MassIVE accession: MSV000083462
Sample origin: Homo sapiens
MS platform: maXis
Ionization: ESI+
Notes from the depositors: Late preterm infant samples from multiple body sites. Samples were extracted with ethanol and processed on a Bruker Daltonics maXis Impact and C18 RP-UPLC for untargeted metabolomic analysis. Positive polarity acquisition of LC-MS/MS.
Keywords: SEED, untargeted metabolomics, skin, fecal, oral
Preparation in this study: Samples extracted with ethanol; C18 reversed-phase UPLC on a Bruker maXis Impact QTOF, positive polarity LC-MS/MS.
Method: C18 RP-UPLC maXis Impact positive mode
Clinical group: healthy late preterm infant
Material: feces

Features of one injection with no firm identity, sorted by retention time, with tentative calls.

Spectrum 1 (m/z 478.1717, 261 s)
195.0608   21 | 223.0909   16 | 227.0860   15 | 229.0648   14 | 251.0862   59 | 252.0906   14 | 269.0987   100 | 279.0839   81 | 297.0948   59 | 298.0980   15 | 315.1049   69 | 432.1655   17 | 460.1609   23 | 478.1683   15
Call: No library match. Formula: undetermined. Precursor loses H2O to 460.1609, CH2O2 to 432.1655.

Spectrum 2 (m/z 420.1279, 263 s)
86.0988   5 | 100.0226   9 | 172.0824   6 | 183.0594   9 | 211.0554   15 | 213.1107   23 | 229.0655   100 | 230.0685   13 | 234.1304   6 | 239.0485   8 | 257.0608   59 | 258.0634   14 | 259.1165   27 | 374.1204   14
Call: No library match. Candidate ion formulas, none certain: C21H21ClF2N3O2+ (score 0.20, explains 92%). Precursor loses CH2O2 to 374.1204.

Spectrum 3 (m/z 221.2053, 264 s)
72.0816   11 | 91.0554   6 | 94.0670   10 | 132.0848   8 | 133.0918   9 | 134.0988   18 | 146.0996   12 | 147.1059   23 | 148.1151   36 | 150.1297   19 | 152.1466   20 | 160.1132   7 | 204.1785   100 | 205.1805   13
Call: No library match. Formula: undetermined. Precursor loses NH3 to 204.1785. Fragments with one fitting formula: 150.1297 C10H16N+, 94.0670 C6H8N+.

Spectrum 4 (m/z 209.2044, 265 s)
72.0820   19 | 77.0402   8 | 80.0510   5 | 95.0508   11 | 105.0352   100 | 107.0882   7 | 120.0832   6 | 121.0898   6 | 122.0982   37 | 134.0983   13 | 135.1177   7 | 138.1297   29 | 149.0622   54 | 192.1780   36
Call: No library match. Formula: undetermined. Precursor loses NH3 to 192.1780. Fragments with one fitting formula: 138.1297 C9H16N+, 122.0982 C8H12N+, 80.0510 C5H6N+, 72.0820 C4H10N+.

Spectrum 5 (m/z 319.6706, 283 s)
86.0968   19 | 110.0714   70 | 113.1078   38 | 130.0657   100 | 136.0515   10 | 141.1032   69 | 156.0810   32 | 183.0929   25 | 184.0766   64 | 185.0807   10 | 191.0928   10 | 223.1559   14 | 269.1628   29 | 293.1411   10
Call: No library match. Formula: undetermined. Fragments with one fitting formula: 113.1078 C6H13N2+, 86.0968 C5H12N+.

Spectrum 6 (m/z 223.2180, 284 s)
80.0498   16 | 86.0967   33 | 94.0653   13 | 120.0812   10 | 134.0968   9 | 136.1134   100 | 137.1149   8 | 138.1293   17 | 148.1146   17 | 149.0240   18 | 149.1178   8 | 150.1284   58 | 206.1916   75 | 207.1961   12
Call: C14H27N2+; most likely C14H26N2 as [M+H]+. No structure assigned.
Fragment ions: 206.1916: C14H24N+ (loss of NH3); 150.1284: C10H16N+ (loss of C4H11N); 138.1293: C9H16N+ (loss of C5H11N); 136.1134: C9H14N+ (loss of C5H13N); 120.0812: C8H10N+; 94.0653: C6H8N+; 86.0967: C5H12N+; 80.0498: C5H6N+

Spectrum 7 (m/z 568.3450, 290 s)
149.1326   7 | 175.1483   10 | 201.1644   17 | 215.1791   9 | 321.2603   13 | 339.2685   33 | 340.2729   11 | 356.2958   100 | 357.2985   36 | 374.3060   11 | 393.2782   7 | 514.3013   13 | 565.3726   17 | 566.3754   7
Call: C30H50NO9+; most likely C30H49NO9 as [M+H]+. No structure assigned.
Fragment ions: 514.3013: C26H44NO9+ (loss of C4H6); 393.2782: C27H37O2+; 374.3060: C24H40NO2+; 356.2958: C24H38NO+; 339.2685: C24H35O+; 215.1791: C16H23+; 201.1644: C15H21+; 175.1483: C13H19+; 149.1326: C11H17+
Candidates for C30H49NO9 [M+H]+, with the chance of each: CC(CCC(N)=O)C1CCC2C3C(O)CC4CC(OC5OC(C(=O)O)C(O)C(O)C5O)CCC4(C)C3CCC12C (in silico): 0.17; not listed: 0.83

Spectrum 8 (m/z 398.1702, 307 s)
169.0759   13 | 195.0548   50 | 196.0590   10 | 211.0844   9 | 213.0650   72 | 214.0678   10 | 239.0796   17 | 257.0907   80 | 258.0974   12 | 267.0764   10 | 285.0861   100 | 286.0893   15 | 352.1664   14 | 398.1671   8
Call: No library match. Formula: undetermined. Precursor loses CH2O2 to 352.1664.

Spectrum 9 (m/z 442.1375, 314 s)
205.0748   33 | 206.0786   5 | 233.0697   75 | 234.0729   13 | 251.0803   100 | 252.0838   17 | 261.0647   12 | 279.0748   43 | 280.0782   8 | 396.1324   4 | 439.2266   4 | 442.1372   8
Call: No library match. Candidate ion formulas, none certain: C19H24NO11+ (score 0.23, explains 93%).

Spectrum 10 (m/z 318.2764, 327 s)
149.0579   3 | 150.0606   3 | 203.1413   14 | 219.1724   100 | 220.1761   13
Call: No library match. Candidate ion formulas, none certain: C16H36N3O3+ (score 0.25, explains 74%).

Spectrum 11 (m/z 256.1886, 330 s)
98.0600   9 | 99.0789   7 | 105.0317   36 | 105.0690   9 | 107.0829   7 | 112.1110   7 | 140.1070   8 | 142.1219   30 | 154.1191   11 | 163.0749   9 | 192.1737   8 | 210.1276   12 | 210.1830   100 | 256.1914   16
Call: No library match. Formula: undetermined. Precursor loses CH2O2 to 210.1830. Fragments with one fitting formula: 112.1110 C7H14N+.

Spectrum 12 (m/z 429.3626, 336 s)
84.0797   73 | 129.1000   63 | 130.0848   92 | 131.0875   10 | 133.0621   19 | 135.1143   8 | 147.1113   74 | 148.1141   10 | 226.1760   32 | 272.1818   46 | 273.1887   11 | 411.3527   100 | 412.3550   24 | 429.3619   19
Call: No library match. Formula: undetermined. Precursor loses H2O to 411.3527. Fragments with one fitting formula: 84.0797 C5H10N+.

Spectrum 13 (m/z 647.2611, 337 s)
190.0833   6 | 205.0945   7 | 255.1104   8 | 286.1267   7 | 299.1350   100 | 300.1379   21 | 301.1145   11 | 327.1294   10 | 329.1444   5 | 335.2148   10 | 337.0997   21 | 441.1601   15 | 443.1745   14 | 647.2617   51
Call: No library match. Candidate ion formulas, none certain: C35H39N2O10+ (score 0.11, explains 97%).

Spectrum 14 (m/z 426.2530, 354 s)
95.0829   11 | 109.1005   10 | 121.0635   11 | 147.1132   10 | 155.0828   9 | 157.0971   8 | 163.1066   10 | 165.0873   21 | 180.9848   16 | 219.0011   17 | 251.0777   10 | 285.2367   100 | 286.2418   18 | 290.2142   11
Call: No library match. Formula: undetermined. Precursor loses C2H8NO4P to 285.2367. Fragments with one fitting formula: 163.1066 C6H15N2O3+.

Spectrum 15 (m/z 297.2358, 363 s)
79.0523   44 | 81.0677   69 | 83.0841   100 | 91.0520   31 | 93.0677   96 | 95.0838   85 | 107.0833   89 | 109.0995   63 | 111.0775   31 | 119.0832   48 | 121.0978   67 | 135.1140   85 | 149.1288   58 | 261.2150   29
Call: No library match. Formula: undetermined. Precursor loses 2 H2O to 261.2150. Fragments with one fitting formula: 83.0841 C6H11+.

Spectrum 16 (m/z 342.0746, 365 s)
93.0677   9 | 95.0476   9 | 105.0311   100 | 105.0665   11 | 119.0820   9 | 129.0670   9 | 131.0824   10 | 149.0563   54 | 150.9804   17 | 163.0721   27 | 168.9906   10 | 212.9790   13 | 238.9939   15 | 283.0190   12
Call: Probably not a sample metabolite as such: calcium adduct ion, CaC17H19N2OCl+.

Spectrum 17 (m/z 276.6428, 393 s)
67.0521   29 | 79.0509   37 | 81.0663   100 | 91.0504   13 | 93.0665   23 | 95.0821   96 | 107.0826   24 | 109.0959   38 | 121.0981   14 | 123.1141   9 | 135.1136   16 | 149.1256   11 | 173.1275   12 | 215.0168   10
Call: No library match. Formula: undetermined.

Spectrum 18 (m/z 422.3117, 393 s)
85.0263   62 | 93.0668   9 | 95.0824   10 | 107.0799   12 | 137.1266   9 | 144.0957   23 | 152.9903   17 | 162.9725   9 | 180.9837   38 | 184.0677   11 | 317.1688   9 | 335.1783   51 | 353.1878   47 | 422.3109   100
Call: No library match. Formula: undetermined.

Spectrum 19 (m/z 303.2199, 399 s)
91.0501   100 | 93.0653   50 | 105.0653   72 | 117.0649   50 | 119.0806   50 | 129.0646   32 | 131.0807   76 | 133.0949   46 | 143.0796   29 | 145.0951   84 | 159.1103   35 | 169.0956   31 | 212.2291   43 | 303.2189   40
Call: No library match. Formula: undetermined.

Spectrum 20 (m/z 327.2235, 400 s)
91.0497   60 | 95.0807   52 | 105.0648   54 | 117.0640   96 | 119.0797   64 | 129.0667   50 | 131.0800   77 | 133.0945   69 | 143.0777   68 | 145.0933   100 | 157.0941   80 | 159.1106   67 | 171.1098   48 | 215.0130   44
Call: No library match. Formula: undetermined. Fragments with one fitting formula: 105.0648 C3H9N2O2+.

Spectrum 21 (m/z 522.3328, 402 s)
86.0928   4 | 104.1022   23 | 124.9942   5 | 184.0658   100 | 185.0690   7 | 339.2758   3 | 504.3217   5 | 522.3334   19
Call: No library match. Candidate ion formulas, none certain: C31H44N3O4+ (score 0.16, explains 65%).

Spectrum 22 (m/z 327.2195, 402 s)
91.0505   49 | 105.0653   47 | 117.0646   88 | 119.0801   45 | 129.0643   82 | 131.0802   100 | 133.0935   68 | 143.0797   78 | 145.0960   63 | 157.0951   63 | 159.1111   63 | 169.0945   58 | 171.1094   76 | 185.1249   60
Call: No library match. Formula: undetermined. Fragments with one fitting formula: 117.0646 C4H9N2O2+.

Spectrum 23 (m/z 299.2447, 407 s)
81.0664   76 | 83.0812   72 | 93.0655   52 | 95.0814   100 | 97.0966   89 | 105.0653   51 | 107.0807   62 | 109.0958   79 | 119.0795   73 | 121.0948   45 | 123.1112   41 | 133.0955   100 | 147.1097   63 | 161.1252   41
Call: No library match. Formula: undetermined. Fragments with one fitting formula: 107.0807 C3H11N2O2+.

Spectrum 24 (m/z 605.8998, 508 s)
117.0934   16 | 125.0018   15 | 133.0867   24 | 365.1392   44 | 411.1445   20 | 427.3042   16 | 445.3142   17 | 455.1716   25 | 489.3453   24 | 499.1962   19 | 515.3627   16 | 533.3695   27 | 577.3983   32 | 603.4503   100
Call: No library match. Formula: undetermined. Fragments with one fitting formula: 117.0934 C6H13O2+.

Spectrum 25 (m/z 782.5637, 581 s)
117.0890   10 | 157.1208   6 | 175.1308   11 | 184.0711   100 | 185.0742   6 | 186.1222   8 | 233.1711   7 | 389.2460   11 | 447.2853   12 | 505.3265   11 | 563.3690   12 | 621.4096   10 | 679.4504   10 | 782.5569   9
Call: Ion formula probably C44H81NO8P+.

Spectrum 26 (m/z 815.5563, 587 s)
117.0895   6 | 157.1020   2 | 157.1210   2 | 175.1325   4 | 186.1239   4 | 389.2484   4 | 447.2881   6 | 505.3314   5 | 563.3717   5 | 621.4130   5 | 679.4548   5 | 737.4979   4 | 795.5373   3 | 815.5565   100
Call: Ion formula probably C46H81NaO8P+. Another ion of the same compound would help confirm this.
Fragment ions: 815.5565: C46H81NaO8P+ (precursor); 175.1325: C9H19O3+; 157.1020: C12H13+

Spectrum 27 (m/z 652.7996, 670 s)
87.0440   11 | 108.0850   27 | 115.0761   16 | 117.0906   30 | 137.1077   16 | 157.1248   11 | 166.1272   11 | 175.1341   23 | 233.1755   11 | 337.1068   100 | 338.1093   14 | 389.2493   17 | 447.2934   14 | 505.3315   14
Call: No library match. Formula: undetermined. Fragments with one fitting formula: 157.1248 C9H17O2+, 87.0440 C4H7O2+.
